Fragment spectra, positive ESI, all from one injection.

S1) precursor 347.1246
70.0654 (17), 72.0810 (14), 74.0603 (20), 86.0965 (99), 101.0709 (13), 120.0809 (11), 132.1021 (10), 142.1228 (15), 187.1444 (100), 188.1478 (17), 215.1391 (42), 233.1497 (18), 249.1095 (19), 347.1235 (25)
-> Best ion formula, uncertain: C17H19N2O6+. This scan alone may not settle the call. Eluted at 2.4 min.

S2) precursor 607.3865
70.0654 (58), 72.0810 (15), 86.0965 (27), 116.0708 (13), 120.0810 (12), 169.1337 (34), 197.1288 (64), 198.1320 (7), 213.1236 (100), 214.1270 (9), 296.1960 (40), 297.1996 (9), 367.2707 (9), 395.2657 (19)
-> By mass alone: 120.0810 C8H10N+, 116.0708 C5H10NO2+, 86.0965 C5H12N+, 72.0810 C4H10N+, 70.0654 C4H8N+. Commonly read as 86.0965 (leucine or isoleucine immonium), 70.0654 (proline immonium), though other structures fit. No formula scored well. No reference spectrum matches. Eluted at 2.4 min.

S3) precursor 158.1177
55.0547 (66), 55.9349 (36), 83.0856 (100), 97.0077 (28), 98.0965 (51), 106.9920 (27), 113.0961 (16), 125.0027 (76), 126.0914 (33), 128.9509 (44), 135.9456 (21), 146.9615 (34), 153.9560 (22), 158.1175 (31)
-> Likely formula C8H15NO2 ([M+H]+, ion C8H16NO2+). Some main peaks are unassigned, so the spectrum may be mixed. Eluted at 2.4 min.

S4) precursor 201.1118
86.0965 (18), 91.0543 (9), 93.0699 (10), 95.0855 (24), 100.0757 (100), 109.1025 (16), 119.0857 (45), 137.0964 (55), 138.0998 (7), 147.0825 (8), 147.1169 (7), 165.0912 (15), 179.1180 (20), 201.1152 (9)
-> Neutral losses: 2 H2O to 165.0912, CH2O2 + H2O to 137.0964. By mass alone: 147.1169 C11H15+, 95.0855 C7H11+, 93.0699 C7H9+. No formula scored well. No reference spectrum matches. Eluted at 2.4 min.

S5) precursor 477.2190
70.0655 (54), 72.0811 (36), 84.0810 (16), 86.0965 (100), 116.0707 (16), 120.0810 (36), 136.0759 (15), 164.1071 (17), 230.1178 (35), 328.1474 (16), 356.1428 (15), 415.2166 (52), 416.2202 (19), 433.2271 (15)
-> By mass alone: 120.0810 C8H10N+, 116.0707 C5H10NO2+, 86.0965 C5H12N+, 84.0810 C5H10N+, 72.0811 C4H10N+, 70.0655 C4H8N+. Commonly read as 120.0810 (phenylalanine immonium), 86.0965 (leucine or isoleucine immonium), 84.0810 (lysine or pipecolate immonium), though other structures fit. Candidate ion formulas, none certain: C31H29N2O3+, score 0.36; C19H33N4O10+, score 0.19. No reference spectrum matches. Eluted at 2.4 min.

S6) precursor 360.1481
70.0655 (98, C4H8N+), 72.0811 (23, C4H10N+), 86.0965 (100, C5H12N+), 116.0707 (28, C5H10NO2+), 120.0810 (35, C8H10N+), 135.0807 (17, C9H11O+), 189.1276 (23, C13H17O+), 200.1403 (25), 201.1240 (44), 215.1393 (23), 217.1217 (37, C14H17O2+), 217.1360 (18), 245.1287 (21), 342.1366 (20, C16H24NO5S+ loss of H2O)
-> Likely formula C16H25NO6S ([M+H]+, ion C16H26NO6S+). (p = 0.80). Eluted at 2.4 min.

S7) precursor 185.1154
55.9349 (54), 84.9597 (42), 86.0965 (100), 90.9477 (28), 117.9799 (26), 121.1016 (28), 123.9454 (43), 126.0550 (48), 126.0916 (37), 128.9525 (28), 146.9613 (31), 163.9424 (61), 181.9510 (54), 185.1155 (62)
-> No formula scored well. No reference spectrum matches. Eluted at 2.4 min.

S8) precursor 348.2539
81.0700 (30, C6H9+), 86.0965 (93), 107.0856 (30, C8H11+), 120.0810 (31), 157.1336 (44), 159.1167 (24, C12H15+), 162.0934 (28), 190.1228 (100, C12H16NO+), 209.1326 (32), 223.1693 (38, C14H23O2+), 253.1949 (40, C19H25+ loss of C2H9NO3), 266.1205 (50), 267.1738 (38, C19H23O+ loss of C2H11NO2), 271.2050 (43, C19H27O+ loss of C2H7NO2)
-> Best ion formula, uncertain: C21H34NO3+. (p = 0.82). Eluted at 2.5 min.

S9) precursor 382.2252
70.0654 (53), 72.0811 (44), 86.0965 (100), 110.0715 (25), 116.0707 (28), 120.0809 (32), 126.0221 (27), 136.0760 (39), 265.1585 (99, C19H21O+), 283.1689 (50, C19H23O2+ loss of CH9NO4), 311.1686 (39), 329.1750 (54, C20H25O4+ loss of 2 H2O + NH3), 347.1852 (56, C20H27O5+ loss of H2O + NH3), 348.1870 (26)
-> Best ion formula, uncertain: C20H32NO6+. This scan alone may not settle the call. (p = 0.66). Eluted at 2.5 min.

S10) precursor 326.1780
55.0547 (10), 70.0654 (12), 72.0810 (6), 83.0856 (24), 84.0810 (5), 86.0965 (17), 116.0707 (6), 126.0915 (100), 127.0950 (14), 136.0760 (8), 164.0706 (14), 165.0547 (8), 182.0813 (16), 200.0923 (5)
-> Candidate ion formulas, none certain: C17H28NO3S+, score 0.52. Assuming C17H28NO3S+: main product ions: 182.0813 C9H12NO3+, 165.0547 C9H9O3+, 164.0706 C9H10NO2+, 136.0760 C8H10NO+, 126.0915 C7H12NO+, 116.0707 C5H10NO2+, 86.0965 C5H12N+, 84.0810 C5H10N+, 83.0856 C6H11+, 72.0810 C4H10N+, 70.0654 C4H8N+, 55.0547 C4H7+. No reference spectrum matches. Eluted at 2.5 min.

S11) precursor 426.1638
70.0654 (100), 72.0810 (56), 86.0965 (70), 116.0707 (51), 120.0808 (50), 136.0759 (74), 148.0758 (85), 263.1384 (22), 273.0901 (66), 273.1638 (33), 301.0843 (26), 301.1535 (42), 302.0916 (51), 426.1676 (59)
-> By mass alone: 120.0808 C8H10N+, 116.0707 C5H10NO2+, 86.0965 C5H12N+, 72.0810 C4H10N+, 70.0654 C4H8N+. Commonly read as 120.0808 (phenylalanine immonium), 86.0965 (leucine or isoleucine immonium), 70.0654 (proline immonium), though other structures fit. No formula scored well. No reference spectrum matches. Eluted at 2.6 min.

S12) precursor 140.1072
72.9374 (4), 81.0700 (3, C6H9+ loss of C2H5NO), 90.9478 (2), 95.0492 (3, C6H7O+ loss of C2H7N), 95.0855 (11, C7H11+ loss of CH3NO), 111.0679 (7), 112.0759 (9, C6H10NO+ loss of C2H4), 113.9638 (12), 116.9674 (9), 122.0603 (4), 122.0966 (9, C8H12N+ loss of H2O), 123.0806 (9, C8H11O+ loss of NH3), 131.9744 (7), 140.1072 (100, C8H14NO+ (precursor))
-> Composition C8H14NO+; not identified further. (p = 0.91). Eluted at 2.6 min.

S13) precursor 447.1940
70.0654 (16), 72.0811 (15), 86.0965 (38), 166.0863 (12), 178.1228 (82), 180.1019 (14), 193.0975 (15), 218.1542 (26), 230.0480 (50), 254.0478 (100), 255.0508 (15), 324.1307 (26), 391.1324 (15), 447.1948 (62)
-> Neutral losses: C4H8 to 391.1324. By mass alone: 86.0965 C5H12N+, 72.0811 C4H10N+, 70.0654 C4H8N+. Commonly read as 86.0965 (leucine or isoleucine immonium), 70.0654 (proline immonium), though other structures fit. Candidate ion formulas, none certain: C23H31N2O5S+, score 0.21. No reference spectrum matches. Eluted at 2.6 min.

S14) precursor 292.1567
69.0702 (8, C5H9+), 81.0701 (7, C6H9+), 83.0857 (11, C6H11+), 86.0965 (8, C5H12N+), 93.0699 (9, C7H9+), 95.0855 (5, C7H11+), 107.0856 (8, C8H11+), 109.1013 (5, C8H13+), 111.0806 (6, C7H11O+), 121.1013 (7, C9H13+), 126.0221 (100, C2H8NO3S+), 149.1326 (16, C11H17+), 167.1431 (12, C11H19O+), 292.1570 (28, C13H26NO4S+ (precursor))
-> Tentatively the lipid FA 11:1 amide of taurine (C13H25NO4S, [M+H]+). (p = 0.78). Eluted at 2.6 min.

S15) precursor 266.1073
72.0810 (6, C4H10N+), 86.0966 (8, C5H12N+), 120.0809 (13, C8H10N+), 134.0464 (5, C5H4N5+), 182.0497 (100, C6H8N5S+ loss of C5H8O), 183.0533 (9), 194.0497 (8, C7H8N5S+ loss of C4H8O), 204.1413 (5), 224.1012 (6), 231.0697 (14, C11H11N4S+ loss of H2O + NH3), 234.1487 (22), 248.0962 (39, C11H14N5S+ loss of H2O), 249.1025 (5), 266.1068 (90, C11H16N5OS+ (precursor))
-> Tentatively CSc1nc(NCC=C(C)CO)c2[nH]cnc2n1 (C11H15N5OS, [M+H]+). (p = 0.68). Eluted at 2.6 min.
Possible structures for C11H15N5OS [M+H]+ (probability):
  CSc1nc(NCC=C(C)CO)c2[nH]cnc2n1 (0.68)
  not listed (0.32)

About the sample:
Sample origin: Mus musculus
Mass spectrometer: Q-Exactive
Preparation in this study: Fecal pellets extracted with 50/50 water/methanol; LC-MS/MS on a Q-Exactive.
Run details: material: feces; extract: 50/50 water/methanol; time: collection 2; medium: high-fat diet; cage: 9; genotype: LDLR knockout; latitude and longitude as deposited: 32.84 N, 117.26 W; treatment: intermittent hypoxia (IHH); dose: 4 weeks; setting: In chamber
Title: Mouse Fecal Metabolites
Accession: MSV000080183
